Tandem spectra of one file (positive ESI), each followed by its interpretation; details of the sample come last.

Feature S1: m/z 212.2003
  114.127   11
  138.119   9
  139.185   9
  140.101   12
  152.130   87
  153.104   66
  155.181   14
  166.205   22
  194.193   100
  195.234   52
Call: Best ion formula, uncertain: C13H26NO+. A better scan would help confirm this. Some main peaks are unassigned, so the spectrum may be mixed. Retention time: 42.1 min.

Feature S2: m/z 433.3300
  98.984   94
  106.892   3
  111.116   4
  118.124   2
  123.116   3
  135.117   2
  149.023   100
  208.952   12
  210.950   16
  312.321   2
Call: Best ion formula, uncertain: C27H45O4+. Some main peaks are unassigned, so the spectrum may be mixed. Retention time: 42.3 min.

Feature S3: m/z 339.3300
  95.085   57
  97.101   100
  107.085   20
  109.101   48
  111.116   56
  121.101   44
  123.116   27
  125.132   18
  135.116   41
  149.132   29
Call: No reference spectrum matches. Formula: undetermined. Low-mass fragments fit 125.132 C9H17+, 123.116 C9H15+, 121.101 C9H13+, 111.116 C8H15+, 109.101 C8H13+, 107.085 C8H11+, 97.101 C7H13+, 95.085 C7H11+. Retention time: 42.4 min.

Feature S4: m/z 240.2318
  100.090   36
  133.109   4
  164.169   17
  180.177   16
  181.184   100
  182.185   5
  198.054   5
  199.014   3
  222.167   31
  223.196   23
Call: Best ion formula, uncertain: C15H30NO+. A better scan would help confirm this. Some main peaks are unassigned, so the spectrum may be mixed. Retention time: 42.5 min.

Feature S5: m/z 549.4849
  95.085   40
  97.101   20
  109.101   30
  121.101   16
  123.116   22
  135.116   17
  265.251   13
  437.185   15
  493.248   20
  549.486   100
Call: C35H65O4+; most likely C35H66O5 as [M+H-H2O]+. No structure assigned. Class: Glycerolipids. (p = 0.89). Retention time: 42.7 min.
Fragment ions: m/z 549.486 precursor; m/z 265.251 C18H33O+; m/z 135.116 C10H15+; m/z 123.116 C9H15+; m/z 121.101 C9H13+; m/z 109.101 C8H13+; m/z 97.101 C7H13+; m/z 95.085 C7H11+

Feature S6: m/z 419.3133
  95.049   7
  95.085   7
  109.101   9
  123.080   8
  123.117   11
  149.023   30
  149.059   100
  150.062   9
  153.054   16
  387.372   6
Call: C26H43O4+; most likely C26H42O4 as [M+H]+. No structure assigned. (p = 0.90). Retention time: 43.1 min.
Fragment ions: m/z 153.054 C8H9O3+; m/z 149.059 C9H9O2+; m/z 149.023 C8H5O3+; m/z 123.117 C9H15+; m/z 123.080 C8H11O+; m/z 109.101 C8H13+; m/z 95.085 C7H11+; m/z 95.049 C6H7O+

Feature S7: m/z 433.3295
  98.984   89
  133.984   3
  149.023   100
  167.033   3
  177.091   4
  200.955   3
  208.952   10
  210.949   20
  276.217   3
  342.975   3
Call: Best ion formula, uncertain: C27H45O4+. Retention time: 43.4 min.

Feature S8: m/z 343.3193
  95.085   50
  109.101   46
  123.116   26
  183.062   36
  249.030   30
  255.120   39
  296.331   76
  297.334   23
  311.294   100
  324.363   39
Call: [M+H]+ of C21H42O3; a weak lead is 2-methoxyethyl octadecanoate, CCCCCCCCCCCCCCCCCC(=O)OCCOC or something close to it. Retention time: 43.5 min.

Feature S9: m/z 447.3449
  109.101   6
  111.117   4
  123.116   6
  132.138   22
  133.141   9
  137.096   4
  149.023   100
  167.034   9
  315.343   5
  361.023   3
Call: Best ion formula, uncertain: C28H47O4+. Class: Benzene and substituted derivatives. (p = 0.84). Retention time: 43.5 min.
Fragment ions: m/z 167.034 C8H7O4+; m/z 149.023 C8H5O3+; m/z 137.096 C9H13O+; m/z 123.116 C9H15+; m/z 109.101 C8H13+
Chance of each structure for C28H46O4 [M+H]+: Didecyl phthalate, CCCCCCCCCCOC(=O)c1ccccc1C(=O)OCCCCCCCCCC: 0.09; bis(2-propylheptyl) benzene-1,2-dicarboxylate, CCCCCC(CCC)COC(=O)c1ccccc1C(=O)OCC(CCC)CCCCC: 0.04; something else: 0.87

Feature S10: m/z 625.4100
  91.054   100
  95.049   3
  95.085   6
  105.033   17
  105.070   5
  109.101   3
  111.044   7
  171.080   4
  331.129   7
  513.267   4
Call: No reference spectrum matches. Formula candidates: C38H57O7+ 0.10. Low-mass fragments fit 95.085 C7H11+, 91.054 C7H7+. Retention time: 43.6 min.

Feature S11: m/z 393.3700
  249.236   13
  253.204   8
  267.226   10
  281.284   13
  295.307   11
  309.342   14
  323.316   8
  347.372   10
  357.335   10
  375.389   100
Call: Best ion formula, uncertain: C26H49O2+. A better scan would help confirm this. Some main peaks are unassigned, so the spectrum may be mixed. Retention time: 43.8 min.

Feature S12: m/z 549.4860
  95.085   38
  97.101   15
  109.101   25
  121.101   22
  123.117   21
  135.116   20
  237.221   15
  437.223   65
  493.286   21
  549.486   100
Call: The ion is C35H65O4+. A better scan would help confirm this. (p = 0.92). Retention time: 43.8 min.
Fragment ions: m/z 549.486 precursor; m/z 237.221 C16H29O+; m/z 135.116 C10H15+; m/z 123.117 C9H15+; m/z 121.101 C9H13+; m/z 109.101 C8H13+; m/z 97.101 C7H13+; m/z 95.085 C7H11+

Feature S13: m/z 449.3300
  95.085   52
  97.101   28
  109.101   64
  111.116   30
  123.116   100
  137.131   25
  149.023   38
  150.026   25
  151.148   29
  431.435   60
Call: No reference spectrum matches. Formula: undetermined. Low-mass fragments fit 151.148 C11H19+, 123.116 C9H15+, 111.116 C8H15+, 109.101 C8H13+, 97.101 C7H13+, 95.085 C7H11+. Retention time: 44.0 min.

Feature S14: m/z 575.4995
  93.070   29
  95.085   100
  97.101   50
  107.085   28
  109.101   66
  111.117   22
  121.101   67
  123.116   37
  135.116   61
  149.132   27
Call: Best ion formula, uncertain: C37H67O4+. A better scan would help confirm this. (p = 0.75). Retention time: 44.0 min.
Fragment ions: m/z 149.132 C11H17+; m/z 135.116 C10H15+; m/z 123.116 C9H15+; m/z 121.101 C9H13+; m/z 111.117 C8H15+; m/z 109.101 C8H13+; m/z 107.085 C8H11+; m/z 97.101 C7H13+; m/z 95.085 C7H11+; m/z 93.070 C7H9+

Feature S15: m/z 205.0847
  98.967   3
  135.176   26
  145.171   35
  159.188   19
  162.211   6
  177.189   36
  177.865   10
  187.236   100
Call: Best ion formula, uncertain: C12H13O3+. A better scan would help confirm this. Some main peaks are unassigned, so the spectrum may be mixed. Retention time: 44.1 min.

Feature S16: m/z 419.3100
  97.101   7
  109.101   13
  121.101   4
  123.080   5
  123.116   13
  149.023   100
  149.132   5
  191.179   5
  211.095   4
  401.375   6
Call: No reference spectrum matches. Formula: undetermined. Low-mass fragments fit 149.132 C11H17+, 123.116 C9H15+, 109.101 C8H13+, 97.101 C7H13+. Retention time: 44.3 min.

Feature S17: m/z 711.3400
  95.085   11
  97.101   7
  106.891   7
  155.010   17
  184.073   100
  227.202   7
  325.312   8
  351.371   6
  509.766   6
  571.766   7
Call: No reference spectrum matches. Formula: undetermined. Low-mass fragments fit 97.101 C7H13+, 95.085 C7H11+. Retention time: 44.3 min.

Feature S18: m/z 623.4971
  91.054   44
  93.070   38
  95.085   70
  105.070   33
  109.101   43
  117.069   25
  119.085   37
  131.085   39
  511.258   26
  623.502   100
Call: C41H67O4+; most likely C41H68O5 as [M+H-H2O]+. No structure assigned. A better scan would help confirm this. (p = 0.83). Retention time: 44.4 min.
Fragment ions: m/z 623.502 precursor; m/z 131.085 C10H11+; m/z 119.085 C9H11+; m/z 117.069 C9H9+; m/z 109.101 C8H13+; m/z 105.070 C8H9+; m/z 95.085 C7H11+; m/z 93.070 C7H9+; m/z 91.054 C7H7+

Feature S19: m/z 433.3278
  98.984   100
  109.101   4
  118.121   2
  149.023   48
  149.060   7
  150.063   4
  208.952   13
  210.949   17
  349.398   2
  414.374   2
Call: Best ion formula, uncertain: C27H45O4+. A better scan would help confirm this. Some main peaks are unassigned, so the spectrum may be mixed. Retention time: 44.5 min.

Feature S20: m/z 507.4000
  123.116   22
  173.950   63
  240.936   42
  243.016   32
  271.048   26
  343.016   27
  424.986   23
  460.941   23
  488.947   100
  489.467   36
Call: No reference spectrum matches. Formula: undetermined. Retention time: 44.9 min.

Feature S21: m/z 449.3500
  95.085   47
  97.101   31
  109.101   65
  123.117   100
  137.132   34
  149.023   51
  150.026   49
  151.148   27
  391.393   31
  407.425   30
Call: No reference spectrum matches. Formula: undetermined. Low-mass fragments fit 151.148 C11H19+, 137.132 C10H17+, 123.117 C9H15+, 109.101 C8H13+, 97.101 C7H13+, 95.085 C7H11+. Retention time: 45.0 min.

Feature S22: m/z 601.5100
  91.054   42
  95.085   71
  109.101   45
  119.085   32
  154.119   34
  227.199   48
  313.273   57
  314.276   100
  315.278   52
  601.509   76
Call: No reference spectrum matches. Formula: undetermined. Low-mass fragments fit 119.085 C9H11+, 109.101 C8H13+, 95.085 C7H11+, 91.054 C7H7+. Retention time: 45.2 min.

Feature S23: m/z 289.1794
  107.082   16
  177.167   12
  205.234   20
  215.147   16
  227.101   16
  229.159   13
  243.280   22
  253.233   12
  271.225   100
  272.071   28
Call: Best ion formula, uncertain: C18H25O3+. A better scan would help confirm this. Some main peaks are unassigned, so the spectrum may be mixed. Retention time: 45.2 min.

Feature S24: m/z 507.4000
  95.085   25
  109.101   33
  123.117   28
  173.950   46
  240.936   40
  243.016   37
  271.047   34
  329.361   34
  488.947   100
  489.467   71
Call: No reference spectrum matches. Formula: undetermined. Low-mass fragments fit 123.117 C9H15+, 109.101 C8H13+, 95.085 C7H11+. Retention time: 45.9 min.

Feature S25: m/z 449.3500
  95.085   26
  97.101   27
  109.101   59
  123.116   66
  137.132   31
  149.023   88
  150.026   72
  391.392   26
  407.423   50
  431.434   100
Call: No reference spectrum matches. Formula: undetermined. Low-mass fragments fit 109.101 C8H13+, 97.101 C7H13+, 95.085 C7H11+. Retention time: 46.0 min.

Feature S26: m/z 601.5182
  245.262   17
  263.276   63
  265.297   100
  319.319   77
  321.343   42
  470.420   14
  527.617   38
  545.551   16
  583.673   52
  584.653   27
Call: Best ion formula, uncertain: C39H69O4+. A better scan would help confirm this. Some main peaks are unassigned, so the spectrum may be mixed. Retention time: 46.2 min.

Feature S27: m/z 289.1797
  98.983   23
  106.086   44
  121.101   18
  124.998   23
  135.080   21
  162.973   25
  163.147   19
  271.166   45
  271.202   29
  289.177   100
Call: Best ion formula, uncertain: C18H25O3+. Retention time: 46.2 min.

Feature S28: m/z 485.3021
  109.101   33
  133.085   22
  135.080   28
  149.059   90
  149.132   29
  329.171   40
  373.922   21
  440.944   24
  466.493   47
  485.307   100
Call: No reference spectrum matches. Formula: undetermined. Low-mass fragments fit 149.132 C11H17+, 109.101 C8H13+. Retention time: 46.3 min.

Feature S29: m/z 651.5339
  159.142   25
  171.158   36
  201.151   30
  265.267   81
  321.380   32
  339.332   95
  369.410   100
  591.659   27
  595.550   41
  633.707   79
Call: Best ion formula, uncertain: C43H71O4+. A better scan would help confirm this. Retention time: 46.6 min.

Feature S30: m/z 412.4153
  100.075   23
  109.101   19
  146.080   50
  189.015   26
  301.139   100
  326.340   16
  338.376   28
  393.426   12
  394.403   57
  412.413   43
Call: Best ion formula, uncertain: C26H54NO2+. A better scan would help confirm this. Retention time: 46.8 min.

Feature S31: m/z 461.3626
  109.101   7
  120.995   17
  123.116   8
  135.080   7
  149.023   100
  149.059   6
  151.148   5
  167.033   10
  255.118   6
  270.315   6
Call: C29H49O4+; most likely C29H48O4 as [M+H]+. No structure assigned. Class: Benzene and substituted derivatives. (p = 0.86). Retention time: 46.9 min.
Fragment ions: m/z 167.033 C8H7O4+; m/z 151.148 C11H19+; m/z 149.059 C9H9O2+; m/z 149.023 C8H5O3+; m/z 135.080 C9H11O+; m/z 123.116 C9H15+; m/z 109.101 C8H13+
Chance of each structure for C29H48O4 [M+H]+: 1-O-decyl 2-O-undecyl benzene-1,2-dicarboxylate, CCCCCCCCCCCOC(=O)c1ccccc1C(=O)OCCCCCCCCCC: 0.19; 2-henicosoxycarbonylbenzoic acid, CCCCCCCCCCCCCCCCCCCCCOC(=O)c1ccccc1C(=O)O: 0.07; 1-O-decyl 2-O-(9-methyldecyl) benzene-1,2-dicarboxylate, CCCCCCCCCCOC(=O)c1ccccc1C(=O)OCCCCCCCCC(C)C: 0.03; something else: 0.71

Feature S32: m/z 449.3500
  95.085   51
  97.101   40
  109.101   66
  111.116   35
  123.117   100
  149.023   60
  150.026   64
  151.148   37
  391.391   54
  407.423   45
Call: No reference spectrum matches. Formula: undetermined. Low-mass fragments fit 151.148 C11H19+, 123.117 C9H15+, 111.116 C8H15+, 109.101 C8H13+, 97.101 C7H13+, 95.085 C7H11+. Retention time: 47.1 min.

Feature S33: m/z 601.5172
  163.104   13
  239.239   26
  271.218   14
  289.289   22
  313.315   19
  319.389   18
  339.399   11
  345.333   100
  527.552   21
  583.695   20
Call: Best ion formula, uncertain: C39H69O4+. (p = 0.53). Retention time: 47.2 min.
Fragment ions: m/z 345.333 C21H45O3+; m/z 339.399 C24H51+; m/z 289.289 C21H37+

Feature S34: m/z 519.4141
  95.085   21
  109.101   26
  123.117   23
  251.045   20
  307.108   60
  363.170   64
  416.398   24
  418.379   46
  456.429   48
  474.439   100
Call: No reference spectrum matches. Formula: undetermined. Low-mass fragments fit 123.117 C9H15+, 109.101 C8H13+, 95.085 C7H11+. Retention time: 47.2 min.

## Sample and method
Organism or sample type: Homo sapiens
Mass spectrometer: LTQ Orbitrap Velos
Method: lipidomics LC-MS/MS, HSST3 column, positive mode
Time: 36 h
Material: primary lung fibroblasts
Treatment: icMERS-CoV infection
Study: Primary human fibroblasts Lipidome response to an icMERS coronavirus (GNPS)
